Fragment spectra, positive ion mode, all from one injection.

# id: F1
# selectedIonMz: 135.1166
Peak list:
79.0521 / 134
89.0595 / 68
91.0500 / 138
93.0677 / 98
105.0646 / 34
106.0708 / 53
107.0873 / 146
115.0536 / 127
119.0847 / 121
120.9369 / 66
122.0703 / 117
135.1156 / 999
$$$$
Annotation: Composition C10H15+; not identified further. RT = 3.4 min

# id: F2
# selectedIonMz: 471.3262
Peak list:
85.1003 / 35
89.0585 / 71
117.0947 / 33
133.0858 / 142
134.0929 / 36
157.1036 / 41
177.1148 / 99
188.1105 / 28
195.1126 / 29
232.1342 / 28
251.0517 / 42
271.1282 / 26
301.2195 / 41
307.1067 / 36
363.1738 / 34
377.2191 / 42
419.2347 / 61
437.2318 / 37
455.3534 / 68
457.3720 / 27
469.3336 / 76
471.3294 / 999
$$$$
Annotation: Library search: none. No formula scored well. Small ions: 133.0858 C6H13O3+, 85.1003 C6H13+. RT = 6.7 min

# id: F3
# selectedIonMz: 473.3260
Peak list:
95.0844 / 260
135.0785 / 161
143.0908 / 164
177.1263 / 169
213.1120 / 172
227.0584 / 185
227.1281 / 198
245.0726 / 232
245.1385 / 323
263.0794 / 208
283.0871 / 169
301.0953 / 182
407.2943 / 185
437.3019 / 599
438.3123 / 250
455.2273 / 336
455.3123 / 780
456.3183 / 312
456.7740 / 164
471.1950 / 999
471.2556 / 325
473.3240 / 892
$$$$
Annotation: Tentative composition C29H45O5+. Much of the strong signal is not assigned to this ion. RT = 4.1 min

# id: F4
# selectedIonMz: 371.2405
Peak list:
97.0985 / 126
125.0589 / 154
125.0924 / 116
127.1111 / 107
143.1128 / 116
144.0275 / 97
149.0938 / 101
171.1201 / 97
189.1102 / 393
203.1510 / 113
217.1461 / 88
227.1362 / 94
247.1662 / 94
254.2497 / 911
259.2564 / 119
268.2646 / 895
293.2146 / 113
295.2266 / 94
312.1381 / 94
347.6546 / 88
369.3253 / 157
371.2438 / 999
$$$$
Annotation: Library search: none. No formula scored well. RT = 5.2 min

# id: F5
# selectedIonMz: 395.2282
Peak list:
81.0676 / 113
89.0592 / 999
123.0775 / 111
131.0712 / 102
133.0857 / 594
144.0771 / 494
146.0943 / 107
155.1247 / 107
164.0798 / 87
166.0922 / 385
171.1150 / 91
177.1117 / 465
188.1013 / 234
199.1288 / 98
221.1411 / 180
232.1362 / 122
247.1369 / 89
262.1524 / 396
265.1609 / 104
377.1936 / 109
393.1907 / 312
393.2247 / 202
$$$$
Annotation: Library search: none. No formula scored well. Small ions: 133.0857 C6H13O3+, 89.0592 C4H9O2+. RT = 3.0 min

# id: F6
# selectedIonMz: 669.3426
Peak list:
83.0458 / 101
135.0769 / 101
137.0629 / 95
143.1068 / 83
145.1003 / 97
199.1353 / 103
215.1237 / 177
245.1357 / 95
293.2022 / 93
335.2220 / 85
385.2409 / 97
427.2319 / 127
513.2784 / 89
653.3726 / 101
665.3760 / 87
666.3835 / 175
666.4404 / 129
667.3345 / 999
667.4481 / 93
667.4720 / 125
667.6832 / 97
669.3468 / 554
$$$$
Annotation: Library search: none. No formula scored well. Small ions: 145.1003 C11H13+, 143.1068 C8H15O2+. RT = 4.9 min

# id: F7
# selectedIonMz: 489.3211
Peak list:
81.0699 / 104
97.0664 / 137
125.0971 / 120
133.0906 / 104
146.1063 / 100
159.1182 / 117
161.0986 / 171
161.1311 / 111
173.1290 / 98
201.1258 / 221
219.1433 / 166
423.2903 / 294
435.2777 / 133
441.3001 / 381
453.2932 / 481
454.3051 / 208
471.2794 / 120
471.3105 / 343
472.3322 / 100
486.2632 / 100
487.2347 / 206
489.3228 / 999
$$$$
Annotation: Tentative composition C29H45O6+. RT = 3.5 min

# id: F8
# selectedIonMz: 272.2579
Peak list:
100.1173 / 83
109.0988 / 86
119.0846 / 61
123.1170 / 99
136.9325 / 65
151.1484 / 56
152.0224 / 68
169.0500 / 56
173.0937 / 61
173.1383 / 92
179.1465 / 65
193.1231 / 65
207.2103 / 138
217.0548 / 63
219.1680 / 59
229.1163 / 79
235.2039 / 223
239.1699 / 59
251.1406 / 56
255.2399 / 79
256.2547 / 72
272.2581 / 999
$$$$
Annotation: Tentative composition C16H34NO2+. RT = 5.9 min

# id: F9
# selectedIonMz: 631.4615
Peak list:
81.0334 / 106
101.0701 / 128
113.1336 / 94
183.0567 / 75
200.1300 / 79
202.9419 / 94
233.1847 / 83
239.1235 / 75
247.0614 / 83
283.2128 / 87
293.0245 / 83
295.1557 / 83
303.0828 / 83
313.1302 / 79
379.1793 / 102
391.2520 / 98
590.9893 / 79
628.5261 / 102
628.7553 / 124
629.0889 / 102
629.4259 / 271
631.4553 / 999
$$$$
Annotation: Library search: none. No formula scored well. Small ions: 101.0701 C4H9N2O+, 81.0334 C5H5O+. RT = 10.3 min

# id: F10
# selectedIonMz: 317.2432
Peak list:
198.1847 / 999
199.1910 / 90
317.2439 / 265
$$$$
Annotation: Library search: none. Candidate ion formulas, none certain: C16H33N2O4+, score 0.19. RT = 3.7 min

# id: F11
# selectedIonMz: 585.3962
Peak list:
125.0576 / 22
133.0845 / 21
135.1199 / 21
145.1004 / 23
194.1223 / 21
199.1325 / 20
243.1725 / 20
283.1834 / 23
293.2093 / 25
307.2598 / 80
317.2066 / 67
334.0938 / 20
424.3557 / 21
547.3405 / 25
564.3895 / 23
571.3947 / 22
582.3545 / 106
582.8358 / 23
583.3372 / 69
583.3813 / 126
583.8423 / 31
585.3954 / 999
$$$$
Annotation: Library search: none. No formula scored well. Small ions: 145.1004 C11H13+. RT = 6.0 min

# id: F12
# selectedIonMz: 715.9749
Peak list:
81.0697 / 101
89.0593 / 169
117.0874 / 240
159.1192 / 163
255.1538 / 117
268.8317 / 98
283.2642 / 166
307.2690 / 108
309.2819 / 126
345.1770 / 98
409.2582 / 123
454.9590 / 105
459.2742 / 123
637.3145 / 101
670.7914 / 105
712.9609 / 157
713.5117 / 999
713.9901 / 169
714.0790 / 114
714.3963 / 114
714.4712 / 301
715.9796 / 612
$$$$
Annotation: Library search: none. No formula scored well. Small ions: 89.0593 C4H9O2+, 81.0697 C6H9+. RT = 8.8 min

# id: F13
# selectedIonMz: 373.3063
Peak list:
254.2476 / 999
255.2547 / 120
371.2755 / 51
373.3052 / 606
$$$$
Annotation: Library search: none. Candidate ion formulas, none certain: C20H41N2O4+, score 0.13. RT = 5.1 min

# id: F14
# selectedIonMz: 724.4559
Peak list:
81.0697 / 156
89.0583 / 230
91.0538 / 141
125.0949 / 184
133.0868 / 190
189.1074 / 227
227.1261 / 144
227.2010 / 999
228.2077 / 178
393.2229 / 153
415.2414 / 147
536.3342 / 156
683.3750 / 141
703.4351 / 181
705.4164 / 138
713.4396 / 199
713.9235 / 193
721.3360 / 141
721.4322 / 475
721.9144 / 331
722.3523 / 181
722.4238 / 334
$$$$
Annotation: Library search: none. No formula scored well. Small ions: 91.0538 C7H7+, 81.0697 C6H9+. RT = 5.6 min

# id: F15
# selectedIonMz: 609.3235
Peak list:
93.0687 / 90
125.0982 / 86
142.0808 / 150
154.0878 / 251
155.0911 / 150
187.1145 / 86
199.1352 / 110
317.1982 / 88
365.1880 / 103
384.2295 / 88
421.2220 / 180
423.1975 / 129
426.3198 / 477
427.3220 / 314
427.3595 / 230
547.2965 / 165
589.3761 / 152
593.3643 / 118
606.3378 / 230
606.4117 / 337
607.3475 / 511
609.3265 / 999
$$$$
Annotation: Tentative composition C30H50NaO11+. This ion alone may not settle the call. RT = 5.2 min

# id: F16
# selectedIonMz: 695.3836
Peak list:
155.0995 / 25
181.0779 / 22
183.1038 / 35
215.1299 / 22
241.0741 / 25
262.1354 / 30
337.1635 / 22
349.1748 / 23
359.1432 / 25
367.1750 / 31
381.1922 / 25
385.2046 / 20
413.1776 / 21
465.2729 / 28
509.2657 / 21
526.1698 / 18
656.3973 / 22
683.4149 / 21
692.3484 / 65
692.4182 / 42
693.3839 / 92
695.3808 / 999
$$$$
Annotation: Tentative composition C31H60NaO15+. This ion alone may not settle the call. RT = 3.7 min
